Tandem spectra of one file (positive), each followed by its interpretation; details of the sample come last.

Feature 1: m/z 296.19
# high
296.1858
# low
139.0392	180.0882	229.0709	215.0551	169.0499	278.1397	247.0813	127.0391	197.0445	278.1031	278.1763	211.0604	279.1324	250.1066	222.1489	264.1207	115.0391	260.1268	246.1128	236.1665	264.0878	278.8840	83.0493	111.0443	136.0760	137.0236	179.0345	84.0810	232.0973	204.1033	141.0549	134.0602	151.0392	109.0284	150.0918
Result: Fragments with one fitting formula: 84.0810 C5H10N+, 83.0493 C5H7O+. Eluted at 3.3 min.

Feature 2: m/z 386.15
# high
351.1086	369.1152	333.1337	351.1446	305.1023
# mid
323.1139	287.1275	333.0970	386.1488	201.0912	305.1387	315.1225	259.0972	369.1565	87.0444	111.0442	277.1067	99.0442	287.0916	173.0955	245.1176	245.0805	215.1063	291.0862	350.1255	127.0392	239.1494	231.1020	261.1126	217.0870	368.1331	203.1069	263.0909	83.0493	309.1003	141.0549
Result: Reads as calcium adduct ion (CaC16H28NO7+). Eluted at 3.3 min.

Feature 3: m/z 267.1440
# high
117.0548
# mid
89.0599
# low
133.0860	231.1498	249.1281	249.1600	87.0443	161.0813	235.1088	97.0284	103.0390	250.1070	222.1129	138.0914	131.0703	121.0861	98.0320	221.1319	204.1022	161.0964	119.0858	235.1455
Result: Fragments with one fitting formula: 133.0860 C6H13O3+, 117.0548 C5H9O3+, 89.0599 C4H9O2+. Eluted at 3.3 min.

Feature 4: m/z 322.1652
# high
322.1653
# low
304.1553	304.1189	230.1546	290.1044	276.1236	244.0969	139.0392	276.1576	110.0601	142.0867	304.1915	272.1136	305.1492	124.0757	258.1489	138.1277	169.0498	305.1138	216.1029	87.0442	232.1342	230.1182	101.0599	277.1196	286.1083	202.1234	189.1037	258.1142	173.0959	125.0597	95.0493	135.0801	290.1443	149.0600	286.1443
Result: Fragments with one fitting formula: 173.0959 C12H13O+, 169.0498 C8H9O4+, 142.0867 C7H12NO2+, 139.0392 C7H7O3+, 138.1277 C9H16N+, 125.0597 C7H9O2+, 124.0757 C7H10NO+, 110.0601 C6H8NO+, 101.0599 C5H9O2+, 95.0493 C6H7O+, 87.0442 C4H7O2+. Eluted at 3.3 min.

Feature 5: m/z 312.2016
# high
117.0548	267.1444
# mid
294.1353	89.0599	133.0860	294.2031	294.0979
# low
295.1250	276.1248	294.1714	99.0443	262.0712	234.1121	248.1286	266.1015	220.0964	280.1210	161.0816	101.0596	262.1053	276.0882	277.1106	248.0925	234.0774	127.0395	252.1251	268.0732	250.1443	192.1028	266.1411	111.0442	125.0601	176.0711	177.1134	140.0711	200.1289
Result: Fragments with one fitting formula: 140.0711 C7H10NO2+, 133.0860 C6H13O3+, 125.0601 C7H9O2+, 111.0442 C6H7O2+, 101.0596 C5H9O2+, 99.0443 C5H7O2+, 89.0599 C4H9O2+. Eluted at 3.3 min.

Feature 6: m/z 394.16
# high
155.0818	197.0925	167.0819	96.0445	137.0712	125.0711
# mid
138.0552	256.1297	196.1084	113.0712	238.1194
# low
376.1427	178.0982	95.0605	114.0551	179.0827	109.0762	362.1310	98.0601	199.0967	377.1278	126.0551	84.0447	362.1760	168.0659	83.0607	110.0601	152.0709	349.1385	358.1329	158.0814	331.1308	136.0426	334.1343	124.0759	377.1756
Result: Fragments with one fitting formula: 168.0659 C8H10NO3+, 167.0819 C8H11N2O2+, 155.0818 C7H11N2O2+, 138.0552 C7H8NO2+, 137.0712 C7H9N2O+, 126.0551 C6H8NO2+, 125.0711 C6H9N2O+, 114.0551 C5H8NO2+, 113.0712 C5H9N2O+, 110.0601 C6H8NO+, 109.0762 C6H9N2+, 98.0601 C5H8NO+, 96.0445 C5H6NO+, 95.0605 C5H7N2+, 84.0447 C4H6NO+, 83.0607 C4H7N2+. Eluted at 3.3 min.

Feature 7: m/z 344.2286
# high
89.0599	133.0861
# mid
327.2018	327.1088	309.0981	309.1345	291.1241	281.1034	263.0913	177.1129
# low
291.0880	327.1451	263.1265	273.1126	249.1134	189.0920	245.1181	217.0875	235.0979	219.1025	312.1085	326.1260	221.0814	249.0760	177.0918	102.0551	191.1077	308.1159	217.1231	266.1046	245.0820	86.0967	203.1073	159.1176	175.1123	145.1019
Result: Fragments with one fitting formula: 133.0861 C6H13O3+, 102.0551 C4H8NO2+, 89.0599 C4H9O2+, 86.0967 C5H12N+. Eluted at 3.3 min.

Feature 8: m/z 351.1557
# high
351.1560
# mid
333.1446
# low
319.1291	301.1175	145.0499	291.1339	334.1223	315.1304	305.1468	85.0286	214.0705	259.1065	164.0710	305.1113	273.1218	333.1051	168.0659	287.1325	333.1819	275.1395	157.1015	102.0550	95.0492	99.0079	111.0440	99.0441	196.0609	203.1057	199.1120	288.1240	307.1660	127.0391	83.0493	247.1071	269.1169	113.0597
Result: Fragments with one fitting formula: 168.0659 C8H10NO3+, 157.1015 C12H13+, 145.0499 C6H9O4+, 127.0391 C6H7O3+, 113.0597 C6H9O2+, 111.0440 C6H7O2+, 102.0550 C4H8NO2+, 99.0441 C5H7O2+, 99.0079 C4H3O3+, 95.0492 C6H7O+, 85.0286 C4H5O2+, 83.0493 C5H7O+. Eluted at 3.3 min.

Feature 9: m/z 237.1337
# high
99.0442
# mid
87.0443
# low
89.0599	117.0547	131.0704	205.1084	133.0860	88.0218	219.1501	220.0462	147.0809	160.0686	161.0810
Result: Fragments with one fitting formula: 131.0704 C6H11O3+, 117.0547 C5H9O3+, 89.0599 C4H9O2+, 87.0443 C4H7O2+. Eluted at 3.3 min.

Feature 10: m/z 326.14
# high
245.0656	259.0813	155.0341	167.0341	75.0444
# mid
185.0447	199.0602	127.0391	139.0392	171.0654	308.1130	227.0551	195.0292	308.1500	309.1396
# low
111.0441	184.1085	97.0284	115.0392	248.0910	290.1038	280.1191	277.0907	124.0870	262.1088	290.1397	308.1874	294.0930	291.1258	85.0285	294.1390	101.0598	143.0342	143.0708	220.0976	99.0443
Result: Fragments with one fitting formula: 155.0341 C7H7O4+, 143.0708 C7H11O3+, 143.0342 C6H7O4+, 139.0392 C7H7O3+, 127.0391 C6H7O3+, 124.0870 C6H10N3+, 115.0392 C5H7O3+, 111.0441 C6H7O2+, 101.0598 C5H9O2+, 99.0443 C5H7O2+, 97.0284 C5H5O2+, 85.0285 C4H5O2+, 75.0444 C3H7O2+. Eluted at 3.3 min.

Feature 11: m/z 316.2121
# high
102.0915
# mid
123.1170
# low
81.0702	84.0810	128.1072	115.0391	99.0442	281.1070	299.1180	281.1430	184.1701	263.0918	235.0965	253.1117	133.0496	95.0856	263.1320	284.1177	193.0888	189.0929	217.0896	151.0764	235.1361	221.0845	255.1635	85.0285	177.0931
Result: Fragments with one fitting formula: 123.1170 C9H15+, 102.0915 C5H12NO+, 81.0702 C6H9+. Eluted at 3.4 min.

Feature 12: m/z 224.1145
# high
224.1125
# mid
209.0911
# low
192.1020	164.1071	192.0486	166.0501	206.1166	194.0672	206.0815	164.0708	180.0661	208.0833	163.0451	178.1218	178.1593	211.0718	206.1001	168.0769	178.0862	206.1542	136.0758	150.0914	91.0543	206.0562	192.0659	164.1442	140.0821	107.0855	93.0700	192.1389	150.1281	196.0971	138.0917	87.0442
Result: Fragments with one fitting formula: 168.0769 C7H10N3O2+, 164.1071 C10H14NO+, 150.0914 C9H12NO+. Eluted at 3.4 min.

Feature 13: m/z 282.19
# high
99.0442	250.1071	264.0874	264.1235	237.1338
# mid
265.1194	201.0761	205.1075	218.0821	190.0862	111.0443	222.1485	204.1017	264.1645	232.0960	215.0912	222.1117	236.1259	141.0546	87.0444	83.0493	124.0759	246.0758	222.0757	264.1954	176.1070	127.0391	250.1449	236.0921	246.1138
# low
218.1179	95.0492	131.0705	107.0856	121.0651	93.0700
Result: Fragments with one fitting formula: 124.0759 C7H10NO+, 121.0651 C8H9O+, 107.0856 C8H11+, 95.0492 C6H7O+, 93.0700 C7H9+, 83.0493 C5H7O+. Eluted at 3.4 min.

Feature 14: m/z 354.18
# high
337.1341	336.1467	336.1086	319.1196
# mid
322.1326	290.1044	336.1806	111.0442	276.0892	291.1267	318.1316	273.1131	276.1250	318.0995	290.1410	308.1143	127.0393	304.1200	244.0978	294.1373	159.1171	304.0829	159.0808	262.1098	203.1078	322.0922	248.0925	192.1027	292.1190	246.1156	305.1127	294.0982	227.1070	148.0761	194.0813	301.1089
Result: Fragments with one fitting formula: 159.1171 C12H15+, 127.0393 C6H7O3+, 111.0442 C6H7O2+. Eluted at 3.4 min.

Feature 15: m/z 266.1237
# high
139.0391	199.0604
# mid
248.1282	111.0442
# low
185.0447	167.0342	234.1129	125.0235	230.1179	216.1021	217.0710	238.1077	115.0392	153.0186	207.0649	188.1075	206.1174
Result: Unassigned. Eluted at 3.4 min.

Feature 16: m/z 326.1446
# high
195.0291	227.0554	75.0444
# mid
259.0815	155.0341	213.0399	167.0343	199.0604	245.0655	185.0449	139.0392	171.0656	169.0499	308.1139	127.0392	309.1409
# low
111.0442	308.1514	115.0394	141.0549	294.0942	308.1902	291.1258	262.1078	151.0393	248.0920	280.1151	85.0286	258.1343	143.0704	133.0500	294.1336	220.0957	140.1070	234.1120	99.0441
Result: Fragments with one fitting formula: 143.0704 C7H11O3+, 133.0500 C5H9O4+, 115.0394 C5H7O3+, 111.0442 C6H7O2+, 85.0286 C4H5O2+, 75.0444 C3H7O2+. Eluted at 3.4 min.

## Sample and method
Source given for the study: environmental samples
Instrument: Q Exactive
Preparation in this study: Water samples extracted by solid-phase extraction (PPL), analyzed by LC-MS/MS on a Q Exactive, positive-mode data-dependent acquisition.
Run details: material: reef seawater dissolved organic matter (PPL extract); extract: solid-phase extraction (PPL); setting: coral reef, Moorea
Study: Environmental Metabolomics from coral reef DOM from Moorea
